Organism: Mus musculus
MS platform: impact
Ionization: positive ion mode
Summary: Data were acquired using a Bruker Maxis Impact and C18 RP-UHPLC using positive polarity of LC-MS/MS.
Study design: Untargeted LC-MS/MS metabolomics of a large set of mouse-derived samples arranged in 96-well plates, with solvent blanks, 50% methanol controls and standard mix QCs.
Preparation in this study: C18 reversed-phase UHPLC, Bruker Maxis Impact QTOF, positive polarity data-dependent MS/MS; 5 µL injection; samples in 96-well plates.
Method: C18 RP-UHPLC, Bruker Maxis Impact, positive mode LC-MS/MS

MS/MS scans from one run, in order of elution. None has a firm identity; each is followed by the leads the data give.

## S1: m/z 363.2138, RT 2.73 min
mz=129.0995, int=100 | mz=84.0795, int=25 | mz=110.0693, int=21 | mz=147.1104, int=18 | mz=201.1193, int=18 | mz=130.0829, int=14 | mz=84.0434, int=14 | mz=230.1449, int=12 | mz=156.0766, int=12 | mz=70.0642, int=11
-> Small ions: 84.0795 C5H10N+, 70.0642 C4H8N+. Often a marker: 84.0795 (lysine or pipecolate immonium); isomers are possible.

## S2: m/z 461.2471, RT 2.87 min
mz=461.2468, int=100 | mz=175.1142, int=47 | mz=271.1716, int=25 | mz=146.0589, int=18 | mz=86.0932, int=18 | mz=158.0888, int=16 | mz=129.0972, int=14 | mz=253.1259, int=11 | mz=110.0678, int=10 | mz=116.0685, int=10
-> C19H37N6O5S+; most likely C19H36N6O5S as [M+H]+. No structure assigned. This scan alone may not settle the call. Confidence 0.89.
Fragment ions: m/z 146.0589 C9H8NO+ | m/z 175.1142 C9H19OS+ | m/z 461.2468 C19H37N6O5S+ (precursor)

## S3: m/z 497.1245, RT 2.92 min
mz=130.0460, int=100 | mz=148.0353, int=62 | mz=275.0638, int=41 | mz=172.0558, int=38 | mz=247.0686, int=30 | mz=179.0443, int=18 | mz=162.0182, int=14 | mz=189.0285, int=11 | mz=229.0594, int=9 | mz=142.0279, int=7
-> C20H25N4O9S+; most likely C20H24N4O9S as [M+H]+. No structure assigned. Likely class: Carboxylic acids and derivatives. Confidence 0.81.
Ranked candidates for C20H24N4O9S [M+H]+: 10% CC(=O)NC(CCC(=O)NC(CSC(=O)c1ccccc1NC=O)C(=O)NCC(=O)O)C(=O)O (in silico) | 90% other
Fragment ions: m/z 148.0353 C3H6N3O4+ | m/z 179.0443 C8H7N2O3+

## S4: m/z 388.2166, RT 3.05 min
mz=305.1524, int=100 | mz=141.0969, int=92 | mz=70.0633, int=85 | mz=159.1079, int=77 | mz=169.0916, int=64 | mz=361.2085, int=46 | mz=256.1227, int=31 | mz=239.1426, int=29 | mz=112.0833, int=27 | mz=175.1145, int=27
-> Mass differences fit HCN to 361.2085. Small ions: 70.0633 C4H8N+. Often a marker: 70.0633 (proline immonium); isomers are possible.

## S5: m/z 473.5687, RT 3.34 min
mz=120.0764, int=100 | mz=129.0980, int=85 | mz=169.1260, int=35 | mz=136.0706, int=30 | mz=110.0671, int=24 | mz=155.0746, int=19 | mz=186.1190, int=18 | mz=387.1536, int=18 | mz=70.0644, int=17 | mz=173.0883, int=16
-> Small ions: 70.0644 C4H8N+. Often a marker: 70.0644 (proline immonium); isomers are possible.

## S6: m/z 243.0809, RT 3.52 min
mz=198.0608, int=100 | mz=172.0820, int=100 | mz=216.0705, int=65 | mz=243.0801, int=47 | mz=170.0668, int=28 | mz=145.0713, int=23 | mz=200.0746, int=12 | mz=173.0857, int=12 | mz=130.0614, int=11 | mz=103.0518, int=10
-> Mass differences fit HCN to 216.0705, HNCO to 200.0746, CH3NO to 198.0608.

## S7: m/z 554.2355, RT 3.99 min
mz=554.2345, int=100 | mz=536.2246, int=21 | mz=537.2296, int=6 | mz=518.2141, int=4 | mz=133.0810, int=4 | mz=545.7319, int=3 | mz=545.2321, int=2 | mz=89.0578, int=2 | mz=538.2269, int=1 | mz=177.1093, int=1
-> Mass differences fit H2O to 536.2246, 2 H2O to 518.2141. Small ions: 89.0578 C4H9O2+.

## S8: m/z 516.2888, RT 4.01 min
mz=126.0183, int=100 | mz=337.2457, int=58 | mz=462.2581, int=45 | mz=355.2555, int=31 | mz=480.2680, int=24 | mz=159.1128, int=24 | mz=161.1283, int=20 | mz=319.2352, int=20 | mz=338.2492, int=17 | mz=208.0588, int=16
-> Mass differences fit 2 H2O to 480.2680, 3 H2O to 462.2581.

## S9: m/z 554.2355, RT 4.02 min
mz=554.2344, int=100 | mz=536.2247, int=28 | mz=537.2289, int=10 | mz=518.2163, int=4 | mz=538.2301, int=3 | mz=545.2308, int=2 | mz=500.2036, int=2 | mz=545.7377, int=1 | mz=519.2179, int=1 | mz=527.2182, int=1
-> Mass differences fit H2O to 536.2247, 2 H2O to 518.2163.

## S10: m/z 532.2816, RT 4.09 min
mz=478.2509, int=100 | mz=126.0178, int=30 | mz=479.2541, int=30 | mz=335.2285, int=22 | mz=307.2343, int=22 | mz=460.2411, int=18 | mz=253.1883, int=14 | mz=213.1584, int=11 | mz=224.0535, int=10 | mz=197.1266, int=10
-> Mass differences fit 3 H2O to 478.2509. Candidate ion formulas, none certain: C27H43NNaO8+ 0.09.

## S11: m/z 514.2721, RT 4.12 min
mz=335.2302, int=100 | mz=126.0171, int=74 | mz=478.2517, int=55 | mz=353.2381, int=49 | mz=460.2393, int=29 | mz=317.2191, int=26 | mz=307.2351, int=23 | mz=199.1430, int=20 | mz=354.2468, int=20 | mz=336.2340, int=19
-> Mass differences fit 2 H2O to 478.2517, 3 H2O to 460.2393. Candidate ion formulas, none certain: C27H41NNaO7+ 0.09.

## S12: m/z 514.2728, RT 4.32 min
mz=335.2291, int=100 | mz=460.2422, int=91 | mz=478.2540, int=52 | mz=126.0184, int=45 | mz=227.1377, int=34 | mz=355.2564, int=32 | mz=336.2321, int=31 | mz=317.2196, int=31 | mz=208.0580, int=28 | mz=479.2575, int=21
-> Mass differences fit 2 H2O to 478.2540, 3 H2O to 460.2422.

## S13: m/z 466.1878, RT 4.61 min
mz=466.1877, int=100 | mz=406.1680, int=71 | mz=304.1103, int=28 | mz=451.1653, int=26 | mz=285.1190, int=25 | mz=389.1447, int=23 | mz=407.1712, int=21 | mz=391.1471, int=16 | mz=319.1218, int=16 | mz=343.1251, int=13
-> Mass differences fit C2H4O2 to 406.1680. Candidate ion formulas, none certain: C19H32NO12+ 0.68. Assuming C19H32NO12+: main product ions: 406.1680 C17H28NO10+, 389.1447 C17H25O10+, 319.1218 C10H23O11+.

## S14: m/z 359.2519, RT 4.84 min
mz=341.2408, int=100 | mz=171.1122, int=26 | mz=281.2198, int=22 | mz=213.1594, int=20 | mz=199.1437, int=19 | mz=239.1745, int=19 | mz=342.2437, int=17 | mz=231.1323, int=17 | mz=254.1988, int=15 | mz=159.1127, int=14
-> Ion formula C23H35O3+; adduct and structure open. This scan alone may not settle the call. Much of the strong signal is not assigned to this ion.

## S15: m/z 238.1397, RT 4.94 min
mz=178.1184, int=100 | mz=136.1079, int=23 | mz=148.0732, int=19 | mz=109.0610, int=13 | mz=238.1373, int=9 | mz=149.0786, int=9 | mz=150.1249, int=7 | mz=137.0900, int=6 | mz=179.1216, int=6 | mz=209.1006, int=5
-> Best ion formula, uncertain: C13H20NO3+. This scan alone may not settle the call. Much of the strong signal is not assigned to this ion.

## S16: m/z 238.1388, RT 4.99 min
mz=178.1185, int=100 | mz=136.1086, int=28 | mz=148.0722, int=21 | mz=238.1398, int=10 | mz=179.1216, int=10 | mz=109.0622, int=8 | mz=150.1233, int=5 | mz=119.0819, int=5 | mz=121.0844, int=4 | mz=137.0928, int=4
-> Mass differences fit C2H4O2 to 178.1185. Candidate ion formulas, none certain: C8H20N3O5+ 0.30.

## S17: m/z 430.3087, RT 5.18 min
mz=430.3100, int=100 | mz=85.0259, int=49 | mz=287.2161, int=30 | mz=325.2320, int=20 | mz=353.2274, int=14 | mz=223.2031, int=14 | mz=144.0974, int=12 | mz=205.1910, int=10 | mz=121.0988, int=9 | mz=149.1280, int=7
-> Best ion formula, uncertain: C23H44NO6+. Confidence 0.88.
Fragment ions: m/z 85.0259 C4H5O2+ | m/z 121.0988 C9H13+ | m/z 205.1910 C15H25+ | m/z 223.2031 C15H27O+ | m/z 287.2161 C16H31O4+ | m/z 325.2320 C19H33O4+ | m/z 353.2274 C20H33O5+ | m/z 430.3100 C23H44NO6+ (precursor)

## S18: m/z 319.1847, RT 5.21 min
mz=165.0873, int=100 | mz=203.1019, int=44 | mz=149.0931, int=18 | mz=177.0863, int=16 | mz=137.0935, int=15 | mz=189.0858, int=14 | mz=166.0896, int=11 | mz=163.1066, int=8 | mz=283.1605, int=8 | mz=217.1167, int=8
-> Candidate ion formulas, none certain: C14H27N2O6+ 0.65. If right, neutral C14H26N2O6, [M+H]+. Assuming C14H27N2O6+: peaks explained: 283.1605 C14H23N2O4+, 217.1167 C9H17N2O4+, 203.1019 C8H15N2O4+, 189.0858 C7H13N2O4+, 177.0863 C6H13N2O4+, 165.0873 C5H13N2O4+, 163.1066 C6H15N2O3+, 149.0931 C10H13O+, 137.0935 C9H13O+.

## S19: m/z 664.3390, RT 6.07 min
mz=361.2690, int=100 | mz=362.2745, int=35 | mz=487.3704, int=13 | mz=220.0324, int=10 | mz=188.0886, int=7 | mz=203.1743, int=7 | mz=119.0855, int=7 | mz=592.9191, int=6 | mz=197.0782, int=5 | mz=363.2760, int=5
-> Best ion formula, uncertain: C31H55NO12P+. Confidence 0.89.
Fragment ions: m/z 119.0855 C9H11+ | m/z 188.0886 C8H14NO4+ | m/z 197.0782 C10H13O4+ | m/z 361.2690 C23H37O3+

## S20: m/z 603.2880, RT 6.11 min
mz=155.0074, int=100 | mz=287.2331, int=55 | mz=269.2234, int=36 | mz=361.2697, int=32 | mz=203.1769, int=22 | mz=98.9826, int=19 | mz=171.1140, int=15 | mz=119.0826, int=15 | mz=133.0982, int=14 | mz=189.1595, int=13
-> Best ion formula, uncertain: C29H48O11P+. Confidence 0.73.
Fragment ions: m/z 98.9826 H4O4P+ | m/z 155.0074 C3H8O5P+ | m/z 171.1140 C13H15+ | m/z 203.1769 C15H23+ | m/z 269.2234 C20H29+ | m/z 287.2331 C20H31O+ | m/z 361.2697 C23H37O3+

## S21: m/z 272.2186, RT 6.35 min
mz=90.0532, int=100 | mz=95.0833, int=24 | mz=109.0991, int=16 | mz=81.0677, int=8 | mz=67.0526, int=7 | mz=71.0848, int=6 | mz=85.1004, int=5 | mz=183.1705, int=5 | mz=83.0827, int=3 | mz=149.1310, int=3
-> Ion formula C15H30NO3+; adduct and structure open. Likely class: Carboxylic acids and derivatives. This scan alone may not settle the call. Confidence 0.91.
Fragment ions: m/z 67.0526 C5H7+ | m/z 71.0848 C5H11+ | m/z 81.0677 C6H9+ | m/z 85.1004 C6H13+ | m/z 90.0532 C3H8NO2+ | m/z 95.0833 C7H11+ | m/z 109.0991 C8H13+

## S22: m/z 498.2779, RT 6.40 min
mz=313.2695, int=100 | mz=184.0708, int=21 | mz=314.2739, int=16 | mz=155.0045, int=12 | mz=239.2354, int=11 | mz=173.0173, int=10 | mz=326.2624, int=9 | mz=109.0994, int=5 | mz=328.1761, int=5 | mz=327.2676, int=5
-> Likely the lipid LPS 16:0 (C22H44NO9P, [M+H]+). Confidence 0.80.
Fragment ions: m/z 109.0994 C8H13+ | m/z 184.0708 C5H15NO4P+ | m/z 239.2354 C16H31O+ | m/z 313.2695 C19H37O3+

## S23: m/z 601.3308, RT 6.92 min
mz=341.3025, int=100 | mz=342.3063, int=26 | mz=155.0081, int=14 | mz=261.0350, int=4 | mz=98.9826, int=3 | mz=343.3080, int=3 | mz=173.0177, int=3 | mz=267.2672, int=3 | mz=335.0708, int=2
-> Likely the lipid LPI 18:0 (C27H53O12P, [M+H]+). Confidence 0.78.
Fragment ions: m/z 155.0081 C3H8O5P+ | m/z 341.3025 C21H41O3+

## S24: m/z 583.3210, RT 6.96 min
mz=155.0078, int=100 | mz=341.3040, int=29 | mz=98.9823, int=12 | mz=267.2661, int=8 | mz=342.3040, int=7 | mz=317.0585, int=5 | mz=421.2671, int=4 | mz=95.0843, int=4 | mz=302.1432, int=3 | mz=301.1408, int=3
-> Likely the lipid LPI 18:0 (C27H53O12P, [M+H-H2O]+). Confidence 0.78.
Fragment ions: m/z 98.9823 H4O4P+ | m/z 155.0078 C3H8O5P+ | m/z 267.2661 C18H35O+ | m/z 341.3040 C21H41O3+ | m/z 421.2671 C21H42O6P+

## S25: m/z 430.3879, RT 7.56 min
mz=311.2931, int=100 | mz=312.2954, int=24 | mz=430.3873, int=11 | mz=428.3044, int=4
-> Tentatively bis(2-hydroxyethyl)-methyl-(2-octadecanoyloxyethyl)azanium, CCCCCCCCCCCCCCCCCC(=O)OCC[N+](C)(CCO)CCO or a related isomer (C25H52NO4, [M]+). Confidence 0.62.
Ranked candidates: 62% bis(2-hydroxyethyl)-methyl-(2-octadecanoyloxyethyl)azanium, CCCCCCCCCCCCCCCCCC(=O)OCC[N+](C)(CCO)CCO as [M]+ | 4% 2-(2-prop-2-enoxyethoxy)ethyl octadecanoate, C=CCOCCOCCOC(=O)CCCCCCCCCCCCCCCCC as [M+NH4]+ | 3% 2-[2-[2-(methylamino)ethoxy]ethoxy]ethyl octadecanoate, CCCCCCCCCCCCCCCCCC(=O)OCCOCCOCCNC as [M+H]+ | 31% other
Fragment ions: m/z 311.2931 C20H39O2+ | m/z 430.3873 C25H52NO4+ (precursor)

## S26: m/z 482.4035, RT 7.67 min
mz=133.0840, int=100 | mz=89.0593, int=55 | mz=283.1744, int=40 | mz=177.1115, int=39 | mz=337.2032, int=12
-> Tentatively CCCCCCCCCCCCCOCCOCCOCCOCCOCCOCCO or a related isomer (C25H52O7, [M+NH4]+). Likely class: Organooxygen compounds. Confidence 0.50.
Ranked candidates for C25H52O7 [M+NH4]+: 50% CCCCCCCCCCCCCOCCOCCOCCOCCOCCOCCO | 50% other
Fragment ions: m/z 283.1744 C12H27O7+

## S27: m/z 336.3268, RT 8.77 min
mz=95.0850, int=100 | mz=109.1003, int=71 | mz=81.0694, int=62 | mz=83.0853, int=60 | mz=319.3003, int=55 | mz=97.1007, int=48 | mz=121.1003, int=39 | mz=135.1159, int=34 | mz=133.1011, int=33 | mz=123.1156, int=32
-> C22H42NO+; most likely C22H41NO as [M+H]+. No structure assigned. Confidence 0.70.
Fragment ions: m/z 81.0694 C6H9+ | m/z 83.0853 C6H11+ | m/z 95.0850 C7H11+ | m/z 97.1007 C7H13+ | m/z 109.1003 C8H13+ | m/z 121.1003 C9H13+ | m/z 123.1156 C9H15+ | m/z 133.1011 C10H13+ | m/z 135.1159 C10H15+ | m/z 319.3003 C22H39O+

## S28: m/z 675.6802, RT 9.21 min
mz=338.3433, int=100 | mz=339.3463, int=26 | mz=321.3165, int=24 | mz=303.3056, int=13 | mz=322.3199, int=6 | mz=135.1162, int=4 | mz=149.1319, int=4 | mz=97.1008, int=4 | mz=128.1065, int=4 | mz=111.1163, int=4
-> Ion formula C44H87N2O2+; adduct and structure open.

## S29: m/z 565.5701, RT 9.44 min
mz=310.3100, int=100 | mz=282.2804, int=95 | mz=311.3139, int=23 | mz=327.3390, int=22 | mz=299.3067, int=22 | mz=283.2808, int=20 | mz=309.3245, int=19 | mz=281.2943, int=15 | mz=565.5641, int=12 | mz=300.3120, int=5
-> Likely N-[2-(hexadecanoylamino)ethyl]octadecanamide, CCCCCCCCCCCCCCCCCC(=O)NCCNC(=O)CCCCCCCCCCCCCCC or a close isomer (C36H72N2O2, [M+H]+).

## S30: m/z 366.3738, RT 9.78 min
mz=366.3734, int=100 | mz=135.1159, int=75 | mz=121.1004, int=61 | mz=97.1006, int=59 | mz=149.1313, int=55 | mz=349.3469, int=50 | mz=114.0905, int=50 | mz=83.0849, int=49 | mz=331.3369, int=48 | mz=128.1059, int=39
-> Tentatively the lipid FA 24:1 amide (C24H47NO, [M+H]+). Confidence 0.54.
Fragment ions: m/z 83.0849 C6H11+ | m/z 97.1006 C7H13+ | m/z 114.0905 C6H12NO+ | m/z 121.1004 C9H13+ | m/z 128.1059 C7H14NO+ | m/z 135.1159 C10H15+ | m/z 149.1313 C11H17+ | m/z 331.3369 C24H43+ | m/z 349.3469 C24H45O+ | m/z 366.3734 C24H48NO+ (precursor)
